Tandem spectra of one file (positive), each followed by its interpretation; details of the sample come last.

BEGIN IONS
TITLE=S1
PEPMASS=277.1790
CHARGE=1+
57.0708 9 C4H9+
73.0407 5
81.0707 4
95.0860 6 C7H11+ (loss of C10H14O3)
109.1027 4
121.1022 2
149.0229 44
163.1127 7 C11H15O+ (loss of C6H10O2)
195.0806 2
208.8840 5
219.1743 100 C15H23O+ (loss of C2H2O2)
220.1774 7
223.0759 5
226.8935 5
232.9245 3
236.8784 3
254.8879 2
264.8752 2
END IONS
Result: Best ion formula, uncertain: C17H25O3+. The call may need more than this one scan. Eluted at 16.7 min. Collision energy 30.
Ranked candidates for C17H24O3 [M+H]+: (2,6-ditert-butyl-4-formylphenyl) acetate, CC(=O)Oc1c(C(C)(C)C)cc(C=O)cc1C(C)(C)C, p=24%; (2,4-ditert-butyl-6-formylphenyl) acetate, CC(=O)Oc1c(C=O)cc(C(C)(C)C)cc1C(C)(C)C, p=3%; something else, p=73%

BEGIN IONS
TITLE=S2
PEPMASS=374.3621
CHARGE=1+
51.9596 2
55.0551 3 C4H7+
56.0506 3 C3H6N+
57.0707 10 C4H9+
58.0663 6 C3H8N+
69.0706 5 C5H9+
71.0862 4 C5H11+
73.0472 3
74.0607 4 C3H8NO+
81.0706 4 C6H9+
83.0861 4 C6H11+
85.1017 4 C6H13+
91.0584 3
93.0707 2 C7H9+
95.0862 7 C7H11+
97.1016 4 C7H13+
109.0321 12
121.1010 2 C9H13+
122.0813 9 C4H12NO3+
123.1178 3 C9H15+
135.1175 2 C10H15+
147.0838 2
161.1315 2
169.0869 3
213.1853 4
288.0065 3
311.1689 2
326.3415 22
329.1780 8
356.3374 4
374.3641 100 C22H48NO3+ (precursor)
END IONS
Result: Best ion formula, uncertain: C22H48NO3+. Eluted at 16.7 min. Collision energy 30.
Ranked candidates for C22H48NO3 [M]+: hydroxy-bis(2-hydroxyethyl)-octadecylazanium, CCCCCCCCCCCCCCCCCC[N+](O)(CCO)CCO, p=25%; CCCCCCCCCCCCCCCCCC[N+](CO)(CO)CCO (in silico), p=3%; something else, p=72%

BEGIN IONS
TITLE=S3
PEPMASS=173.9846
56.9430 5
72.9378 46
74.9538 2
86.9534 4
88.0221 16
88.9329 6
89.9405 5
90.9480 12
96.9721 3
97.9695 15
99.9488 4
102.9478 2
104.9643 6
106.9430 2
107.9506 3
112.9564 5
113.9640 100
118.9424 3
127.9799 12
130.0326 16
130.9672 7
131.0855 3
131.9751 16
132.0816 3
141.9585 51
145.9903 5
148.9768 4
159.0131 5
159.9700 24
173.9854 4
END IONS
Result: Likely inorganic or metal-containing ion. Eluted at 16.7 min. Collision energy 30.

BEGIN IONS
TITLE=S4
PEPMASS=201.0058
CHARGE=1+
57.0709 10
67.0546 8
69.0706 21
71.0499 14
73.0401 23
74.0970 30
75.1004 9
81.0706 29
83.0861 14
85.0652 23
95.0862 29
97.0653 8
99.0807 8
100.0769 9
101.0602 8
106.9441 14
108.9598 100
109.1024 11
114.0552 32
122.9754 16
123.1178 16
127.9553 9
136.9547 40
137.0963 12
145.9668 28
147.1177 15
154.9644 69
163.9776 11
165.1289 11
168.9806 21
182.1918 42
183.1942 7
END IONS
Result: Likely metal adduct ion. Eluted at 16.8 min. Collision energy 30.

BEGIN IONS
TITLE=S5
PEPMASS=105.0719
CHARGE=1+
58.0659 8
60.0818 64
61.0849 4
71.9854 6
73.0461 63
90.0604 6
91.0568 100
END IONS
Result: Mass differences fit CH4O to 73.0461. Formula: undetermined. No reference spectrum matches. Eluted at 16.8 min. Collision energy 30.

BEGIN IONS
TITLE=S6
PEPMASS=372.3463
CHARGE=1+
55.0551 17 C4H7+
57.0709 76 C4H9+
61.0111 14
69.0706 60 C5H9+
71.0863 84 C5H11+
73.0479 60
75.0270 30
77.0063 17
81.0708 36 C6H9+
83.0862 78 C6H11+
85.1017 46 C6H13+
88.0762 96
91.0577 53
93.0375 21
95.0862 49 C7H11+
97.1016 100 C7H13+
101.0602 17 C5H9O2+
106.0871 21
109.1012 40 C8H13+
111.1176 49 C8H15+
117.0735 26
121.1022 16 C9H13+
123.1166 24 C9H15+
125.1324 14 C9H17+
129.0551 22 C6H9O3+
133.1024 15 C10H13+
137.1329 14 C10H17+
161.1334 15 C12H17+
175.1489 15 C13H19+ (loss of C9H27NO3)
268.2631 22
285.0113 30
286.0095 55
287.0079 20
311.2941 39
319.3006 18 C22H39O+ (loss of 2 H2O + NH3)
372.3476 17 C22H46NO3+ (precursor)
END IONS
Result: Best ion formula, uncertain: C22H46NO3+. Eluted at 16.9 min. Collision energy 30.

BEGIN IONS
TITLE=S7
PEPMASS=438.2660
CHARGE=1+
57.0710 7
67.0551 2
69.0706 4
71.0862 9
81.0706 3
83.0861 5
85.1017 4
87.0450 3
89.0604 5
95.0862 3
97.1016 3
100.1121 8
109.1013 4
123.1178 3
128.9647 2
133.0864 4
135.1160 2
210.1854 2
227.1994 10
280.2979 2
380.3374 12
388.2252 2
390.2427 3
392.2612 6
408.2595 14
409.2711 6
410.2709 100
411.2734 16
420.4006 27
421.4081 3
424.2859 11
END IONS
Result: Low-mass fragments fit 100.1121 C6H14N+, 89.0604 C4H9O2+, 71.0862 C5H11+. Formula: undetermined. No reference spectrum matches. Eluted at 16.9 min. Collision energy 30.

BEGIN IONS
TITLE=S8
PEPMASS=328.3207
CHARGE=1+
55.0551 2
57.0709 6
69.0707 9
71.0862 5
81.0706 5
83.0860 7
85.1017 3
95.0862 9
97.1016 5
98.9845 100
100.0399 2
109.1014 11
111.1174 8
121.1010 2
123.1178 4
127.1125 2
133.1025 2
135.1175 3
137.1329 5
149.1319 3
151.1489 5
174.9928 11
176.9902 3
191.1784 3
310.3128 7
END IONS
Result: Composition C20H42NO2+; not identified further. Much of the strong signal is not assigned to this ion. Eluted at 17.0 min. Collision energy 30.

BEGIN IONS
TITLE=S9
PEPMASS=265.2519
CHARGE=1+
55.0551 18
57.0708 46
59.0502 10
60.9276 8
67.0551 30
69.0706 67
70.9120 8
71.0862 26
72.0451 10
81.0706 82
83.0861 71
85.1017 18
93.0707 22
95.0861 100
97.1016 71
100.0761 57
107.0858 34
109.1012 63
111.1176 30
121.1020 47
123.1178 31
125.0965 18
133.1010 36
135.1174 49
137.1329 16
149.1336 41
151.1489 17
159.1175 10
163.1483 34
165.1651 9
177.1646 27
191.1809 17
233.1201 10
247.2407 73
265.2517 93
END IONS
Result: Low-mass fragments fit 163.1483 C12H19+, 151.1489 C11H19+, 149.1336 C11H17+, 137.1329 C10H17+, 135.1174 C10H15+, 125.0965 C8H13O+, 123.1178 C9H15+, 121.1020 C9H13+, 111.1176 C8H15+, 109.1012 C8H13+, 107.0858 C8H11+, 97.1016 C7H13+, 95.0861 C7H11+, 93.0707 C7H9+, 85.1017 C6H13+, 83.0861 C6H11+, 81.0706 C6H9+, 71.0862 C5H11+, 69.0706 C5H9+. Formula: undetermined. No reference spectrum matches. Eluted at 17.0 min. Collision energy 30.

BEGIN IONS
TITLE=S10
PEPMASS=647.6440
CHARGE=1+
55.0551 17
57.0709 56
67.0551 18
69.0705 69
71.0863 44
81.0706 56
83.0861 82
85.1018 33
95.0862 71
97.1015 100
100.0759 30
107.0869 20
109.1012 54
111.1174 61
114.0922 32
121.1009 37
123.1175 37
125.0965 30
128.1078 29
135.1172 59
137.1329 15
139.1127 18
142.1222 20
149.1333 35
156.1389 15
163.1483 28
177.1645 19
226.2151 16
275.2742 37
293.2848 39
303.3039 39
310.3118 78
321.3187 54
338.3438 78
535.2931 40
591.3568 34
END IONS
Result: Candidate ion formulas, none certain: C42H83N2O2+ (77% of fragment height). Under C42H83N2O2+: peaks explained: 338.3438 C22H44NO+, 310.3118 C20H40NO+, 293.2848 C20H37O+, 275.2742 C20H35+, 177.1645 C13H21+, 163.1483 C12H19+, 156.1389 C9H18NO+, 149.1333 C11H17+, 142.1222 C8H16NO+, 139.1127 C9H15O+, 137.1329 C10H17+, 135.1172 C10H15+, 128.1078 C7H14NO+, 125.0965 C8H13O+, 123.1175 C9H15+, 121.1009 C9H13+, 114.0922 C6H12NO+, 111.1174 C8H15+, 109.1012 C8H13+, 107.0869 C8H11+, 100.0759 C5H10NO+, 97.1015 C7H13+, 95.0862 C7H11+, 85.1018 C6H13+, 83.0861 C6H11+, 81.0706 C6H9+, 71.0863 C5H11+, 69.0705 C5H9+, 67.0551 C5H7+, 57.0709 C4H9+, 55.0551 C4H7+. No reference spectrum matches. Eluted at 17.1 min. Collision energy 30.

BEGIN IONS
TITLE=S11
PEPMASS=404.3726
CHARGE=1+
55.0551 6 C4H7+
57.0710 58 C4H9+
69.0706 19 C5H9+
71.0862 53 C5H11+
73.0472 6
74.0970 6
78.9850 5
81.0706 15 C6H9+
83.0863 21 C6H11+
85.1017 18 C6H13+
86.8689 4
91.0584 6
93.0707 7 C7H9+
95.0862 20 C7H11+
96.9955 13
97.1016 15 C7H13+
99.0807 6 C6H11O+
100.1130 6
109.1013 71 C8H13+
111.0121 6
111.1176 9 C8H15+
113.0966 14 C7H13O+
121.1010 9 C9H13+
123.1178 12 C9H15+
127.1124 100 C8H15O+
133.0690 4
137.1329 5 C10H17+
149.0232 83
149.1319 6
220.1908 4 C11H26NO3+ (loss of C12H24O)
223.0634 6
279.7469 4
286.0096 5
369.3336 8
385.3698 32
386.3674 10
END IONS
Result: Ion C23H50NO4+, likely [M+NH4]+ of C23H46O4; structure open. Eluted at 17.1 min. Collision energy 30.

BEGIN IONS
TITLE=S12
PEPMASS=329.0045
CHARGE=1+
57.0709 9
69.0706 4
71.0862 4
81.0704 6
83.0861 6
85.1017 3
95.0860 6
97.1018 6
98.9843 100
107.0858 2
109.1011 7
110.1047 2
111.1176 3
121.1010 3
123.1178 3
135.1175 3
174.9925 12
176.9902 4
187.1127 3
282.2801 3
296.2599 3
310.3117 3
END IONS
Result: Low-mass fragments fit 109.1011 C8H13+, 97.1018 C7H13+, 95.0860 C7H11+, 83.0861 C6H11+, 81.0704 C6H9+. Formula: undetermined. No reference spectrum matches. Eluted at 17.2 min. Collision energy 30.

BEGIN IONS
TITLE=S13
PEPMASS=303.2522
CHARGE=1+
55.0551 8 C4H7+
57.0708 95 C4H9+
67.0551 17 C5H7+
69.0706 31 C5H9+
71.0862 100 C5H11+
75.0449 5 C3H7O2+
79.0549 4
81.0706 39 C6H9+
83.0861 26 C6H11+
85.1016 64 C6H13+
91.0551 3
93.0707 3
95.0861 84 C7H11+
97.1017 22 C7H13+
99.1172 7 C7H15+
101.0602 3
107.0858 5 C8H11+ (loss of C9H24O4)
109.1013 42 C8H13+ (loss of C9H22O4)
110.1047 3
111.1176 30 C8H15+ (loss of C9H20O4)
121.1022 15 C9H13+ (loss of C8H22O4)
123.1177 25 C9H15+ (loss of C8H20O4)
133.1010 4
135.1174 12 C10H15+ (loss of C7H20O4)
137.1325 12 C10H17+ (loss of C7H18O4)
149.1319 9
163.1483 5 C12H19+ (loss of C5H16O4)
177.1288 3
193.1950 3
211.2059 16 C14H27O+ (loss of C3H8O3)
219.1747 4
224.9362 2
229.2167 10 C14H29O2+ (loss of C3H6O2)
257.2274 4
274.8549 4
285.2448 42
END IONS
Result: Ion C17H35O4+, likely [M+H]+ of C17H34O4; structure open. Eluted at 17.2 min. Collision energy 30.

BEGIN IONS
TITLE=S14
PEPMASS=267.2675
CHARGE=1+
55.0551 14 C4H7+
57.0709 61 C4H9+
67.0552 27 C5H7+
69.0708 48 C5H9+ (loss of C13H26O)
71.0863 43 C5H11+ (loss of C13H24O)
81.0708 54 C6H9+ (loss of C12H26O)
83.0862 58 C6H11+ (loss of C12H24O)
85.1017 25 C6H13+ (loss of C12H22O)
95.0863 100 C7H11+ (loss of C11H24O)
97.1015 48 C7H13+ (loss of C11H22O)
99.0807 5 C6H11O+ (loss of C12H24)
107.0858 6 C8H11+ (loss of C10H24O)
109.1014 71 C8H13+ (loss of C10H22O)
111.1176 16 C8H15+ (loss of C10H20O)
113.0966 7 C7H13O+ (loss of C11H22)
119.0852 7
121.1010 9 C9H13+ (loss of C9H22O)
123.1164 25 C9H15+ (loss of C9H20O)
133.1010 5
135.1175 7 C10H15+ (loss of C8H20O)
136.0623 15
137.1329 16 C10H17+ (loss of C8H18O)
147.8498 4
151.1489 6 C11H19+ (loss of C7H16O)
161.1315 4
173.9590 4
191.1809 5
239.2365 46
249.2592 4 C18H33+ (loss of H2O)
267.2708 10 C18H35O+ (precursor)
END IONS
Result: A weak lead: FOH 18:2, C18H34O, [M+H]+. Eluted at 17.2 min. Collision energy 30.

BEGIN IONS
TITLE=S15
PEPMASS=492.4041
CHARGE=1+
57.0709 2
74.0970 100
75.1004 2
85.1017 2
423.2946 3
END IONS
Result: Best ion formula, uncertain: C30H54NO4+. Eluted at 17.2 min. Collision energy 30.

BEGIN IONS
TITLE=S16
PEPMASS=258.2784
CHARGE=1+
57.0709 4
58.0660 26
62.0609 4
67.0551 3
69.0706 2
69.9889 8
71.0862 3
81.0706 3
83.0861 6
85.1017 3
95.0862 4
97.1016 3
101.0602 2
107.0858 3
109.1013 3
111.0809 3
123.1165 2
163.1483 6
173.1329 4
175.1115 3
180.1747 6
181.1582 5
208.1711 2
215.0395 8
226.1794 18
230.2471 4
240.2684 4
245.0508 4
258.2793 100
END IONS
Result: Composition C16H36NO+; not identified further. Eluted at 17.3 min. Collision energy 30.

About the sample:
Organism or sample type: Homo sapiens
Mass spectrometer: Agilent 6545 QTOF
Preparation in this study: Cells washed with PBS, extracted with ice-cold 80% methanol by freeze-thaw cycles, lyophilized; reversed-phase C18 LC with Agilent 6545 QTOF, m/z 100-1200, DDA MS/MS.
Sample metadata: extract: 80% methanol; strain: MDA-MB-231; material: breast cancer cells; genotype: KDM2B knockdown (shKDM2B); chromatography: Reversed phase; Agilent InfityLab Poroshell 120 SB-C18 (100 x 2.1mm, 2.7um)
Project: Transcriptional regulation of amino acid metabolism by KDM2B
